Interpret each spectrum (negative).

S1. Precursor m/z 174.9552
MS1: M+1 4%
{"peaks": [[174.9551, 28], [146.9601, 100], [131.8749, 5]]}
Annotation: Reads as inorganic or metal-containing ion. Retention time: 27.1 min. Energy setting: 21.5.

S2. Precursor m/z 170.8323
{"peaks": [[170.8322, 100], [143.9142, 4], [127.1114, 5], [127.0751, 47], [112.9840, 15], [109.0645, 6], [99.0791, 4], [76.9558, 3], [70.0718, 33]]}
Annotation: Reads as inorganic or metal-containing ion. A better scan would help confirm this. The spectrum may be mixed. Retention time: 27.1 min. Energy setting: 21.5.

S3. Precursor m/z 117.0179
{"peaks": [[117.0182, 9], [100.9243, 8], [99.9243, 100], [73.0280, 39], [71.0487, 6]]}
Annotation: Reads as inorganic or metal-containing ion. The spectrum may be mixed. Retention time: 27.1 min. Energy setting: 21.5.

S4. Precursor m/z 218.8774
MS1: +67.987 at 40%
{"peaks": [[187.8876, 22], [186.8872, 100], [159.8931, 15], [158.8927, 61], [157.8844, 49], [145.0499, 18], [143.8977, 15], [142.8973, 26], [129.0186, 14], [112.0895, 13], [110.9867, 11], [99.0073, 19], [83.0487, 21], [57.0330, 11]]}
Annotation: Reads as inorganic or metal-containing ion. Retention time: 27.1 min. Energy setting: 21.5.

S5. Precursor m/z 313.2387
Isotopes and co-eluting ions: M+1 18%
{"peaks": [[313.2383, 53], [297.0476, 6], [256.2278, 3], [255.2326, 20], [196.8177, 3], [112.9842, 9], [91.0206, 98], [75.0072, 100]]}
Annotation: Likely formula C18H34O4 ([M-H]-, ion C18H33O4-). Much of the strong signal is not assigned to this ion. Retention time: 27.1 min. Energy setting: 21.5.

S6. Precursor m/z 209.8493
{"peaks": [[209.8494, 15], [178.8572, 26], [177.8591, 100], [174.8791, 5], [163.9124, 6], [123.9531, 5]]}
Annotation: Reads as inorganic or metal-containing ion. Retention time: 27.1 min. Energy setting: 21.5.

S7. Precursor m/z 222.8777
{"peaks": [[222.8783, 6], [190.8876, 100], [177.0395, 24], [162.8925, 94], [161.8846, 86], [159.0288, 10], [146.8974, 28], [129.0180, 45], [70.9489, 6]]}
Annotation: Reads as inorganic or metal-containing ion. The spectrum may be mixed. Retention time: 27.1 min. Energy setting: 21.5.

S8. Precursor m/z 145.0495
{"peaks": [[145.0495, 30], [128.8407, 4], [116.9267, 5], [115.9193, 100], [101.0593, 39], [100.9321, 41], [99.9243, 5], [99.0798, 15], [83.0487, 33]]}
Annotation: Reads as inorganic or metal-containing ion. A better scan would help confirm this. The spectrum may be mixed. Retention time: 27.1 min. Energy setting: 21.5.

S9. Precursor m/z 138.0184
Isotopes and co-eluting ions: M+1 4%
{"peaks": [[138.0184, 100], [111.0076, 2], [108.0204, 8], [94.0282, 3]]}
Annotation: Reads as inorganic or metal-containing ion. A better scan would help confirm this. Retention time: 27.1 min. Energy setting: 21.5.

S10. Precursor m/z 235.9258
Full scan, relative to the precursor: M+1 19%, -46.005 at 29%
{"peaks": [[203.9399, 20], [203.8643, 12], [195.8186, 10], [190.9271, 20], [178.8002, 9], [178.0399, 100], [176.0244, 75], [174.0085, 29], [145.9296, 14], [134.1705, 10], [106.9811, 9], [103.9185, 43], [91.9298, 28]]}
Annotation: Reads as inorganic or metal-containing ion. Retention time: 27.1 min. Energy setting: 21.5.

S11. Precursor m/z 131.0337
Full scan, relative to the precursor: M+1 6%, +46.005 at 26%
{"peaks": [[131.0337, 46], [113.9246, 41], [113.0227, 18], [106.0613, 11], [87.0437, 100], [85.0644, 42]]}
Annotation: Mass differences fit H2O to 113.0227, CO2 to 87.0437. Formula: undetermined. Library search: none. Retention time: 27.1 min. Energy setting: 21.5.

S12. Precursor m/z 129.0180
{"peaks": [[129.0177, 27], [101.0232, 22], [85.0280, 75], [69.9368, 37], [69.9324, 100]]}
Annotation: Reads as inorganic or metal-containing ion. A better scan would help confirm this. The spectrum may be mixed. Retention time: 27.1 min. Energy setting: 21.5.

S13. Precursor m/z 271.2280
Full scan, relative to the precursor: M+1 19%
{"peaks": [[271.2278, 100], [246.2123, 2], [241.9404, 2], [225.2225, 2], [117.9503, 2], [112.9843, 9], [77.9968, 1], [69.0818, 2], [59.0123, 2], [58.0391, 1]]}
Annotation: Ion formula probably C16H31O3-. Retention time: 27.1 min. Energy setting: 21.5.

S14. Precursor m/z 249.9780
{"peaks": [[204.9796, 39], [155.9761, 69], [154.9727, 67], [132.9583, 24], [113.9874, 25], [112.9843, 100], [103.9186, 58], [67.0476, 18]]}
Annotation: Reads as inorganic or metal-containing ion. The spectrum may be mixed. Retention time: 27.1 min. Energy setting: 21.5.

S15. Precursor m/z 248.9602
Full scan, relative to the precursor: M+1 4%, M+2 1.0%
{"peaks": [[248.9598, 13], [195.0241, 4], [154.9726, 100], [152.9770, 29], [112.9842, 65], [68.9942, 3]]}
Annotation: Reads as inorganic or metal-containing ion. Retention time: 27.2 min. Energy setting: 21.5.

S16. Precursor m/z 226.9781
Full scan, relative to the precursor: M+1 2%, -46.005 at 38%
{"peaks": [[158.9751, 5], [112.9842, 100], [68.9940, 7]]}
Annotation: Reads as inorganic or metal-containing ion. A better scan would help confirm this. Retention time: 27.2 min. Energy setting: 21.5.

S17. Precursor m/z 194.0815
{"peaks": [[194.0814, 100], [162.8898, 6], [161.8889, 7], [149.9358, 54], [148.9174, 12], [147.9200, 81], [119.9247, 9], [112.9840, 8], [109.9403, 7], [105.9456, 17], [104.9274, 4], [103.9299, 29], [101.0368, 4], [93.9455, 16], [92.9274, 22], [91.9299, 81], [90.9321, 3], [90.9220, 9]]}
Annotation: Reads as inorganic or metal-containing ion. The spectrum may be mixed. Retention time: 27.2 min. Energy setting: 21.5.

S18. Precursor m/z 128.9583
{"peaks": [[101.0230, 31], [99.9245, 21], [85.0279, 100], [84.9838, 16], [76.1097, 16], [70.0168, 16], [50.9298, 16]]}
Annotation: Reads as inorganic or metal-containing ion. A better scan would help confirm this. The spectrum may be mixed. Retention time: 27.2 min. Energy setting: 21.5.

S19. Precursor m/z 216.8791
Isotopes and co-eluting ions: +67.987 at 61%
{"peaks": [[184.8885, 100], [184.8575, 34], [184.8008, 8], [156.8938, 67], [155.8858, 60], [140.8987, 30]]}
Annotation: Reads as inorganic or metal-containing ion. Retention time: 27.2 min. Energy setting: 21.5.

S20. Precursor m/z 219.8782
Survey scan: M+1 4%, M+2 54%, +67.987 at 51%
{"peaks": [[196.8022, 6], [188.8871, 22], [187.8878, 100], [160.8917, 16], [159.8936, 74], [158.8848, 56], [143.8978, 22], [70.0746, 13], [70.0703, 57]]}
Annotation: Reads as inorganic or metal-containing ion. Retention time: 27.2 min. Energy setting: 21.5.

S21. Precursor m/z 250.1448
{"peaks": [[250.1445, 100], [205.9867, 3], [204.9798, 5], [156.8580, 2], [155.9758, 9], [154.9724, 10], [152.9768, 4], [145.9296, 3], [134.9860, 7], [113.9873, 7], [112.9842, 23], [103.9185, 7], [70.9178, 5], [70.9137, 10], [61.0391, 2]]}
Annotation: Reads as inorganic or metal-containing ion. The spectrum may be mixed. Retention time: 27.2 min. Energy setting: 21.5.

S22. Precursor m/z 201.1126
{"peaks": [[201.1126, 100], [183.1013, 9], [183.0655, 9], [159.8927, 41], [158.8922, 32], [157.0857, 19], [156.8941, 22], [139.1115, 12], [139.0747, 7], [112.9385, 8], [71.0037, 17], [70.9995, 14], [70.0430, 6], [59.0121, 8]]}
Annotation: Likely formula C10H18O4 ([M-H]-, ion C10H17O4-). The spectrum may be mixed. Retention time: 27.2 min. Energy setting: 21.5.

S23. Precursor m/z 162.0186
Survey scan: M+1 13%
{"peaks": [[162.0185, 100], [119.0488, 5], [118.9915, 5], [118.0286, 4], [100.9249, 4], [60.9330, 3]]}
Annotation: Reads as inorganic or metal-containing ion. A better scan would help confirm this. Retention time: 27.2 min. Energy setting: 21.5.

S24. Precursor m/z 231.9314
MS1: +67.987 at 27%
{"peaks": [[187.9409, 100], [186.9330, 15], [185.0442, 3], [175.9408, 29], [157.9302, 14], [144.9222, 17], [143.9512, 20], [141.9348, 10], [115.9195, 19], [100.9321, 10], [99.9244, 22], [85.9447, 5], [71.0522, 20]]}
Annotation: Reads as inorganic or metal-containing ion. Retention time: 27.2 min. Energy setting: 21.5.

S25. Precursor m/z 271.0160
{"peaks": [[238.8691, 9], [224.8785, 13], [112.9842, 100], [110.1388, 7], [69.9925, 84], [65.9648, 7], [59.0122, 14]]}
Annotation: Reads as inorganic or metal-containing ion. A better scan would help confirm this. The spectrum may be mixed. Retention time: 27.2 min. Energy setting: 21.5.

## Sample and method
Organism: Solanum lycopersicum
Acquired on: Thermo Q Exactive Plus Orbitrap
Preparation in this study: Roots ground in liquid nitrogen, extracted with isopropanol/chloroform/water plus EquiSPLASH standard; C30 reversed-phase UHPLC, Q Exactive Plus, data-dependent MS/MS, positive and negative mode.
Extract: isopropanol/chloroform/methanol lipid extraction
Treatment: hypoxia (48 h waterlogging)
Material: roots
Method: C30 reversed phase, negative mode
Strain: Moneymaker
Dataset: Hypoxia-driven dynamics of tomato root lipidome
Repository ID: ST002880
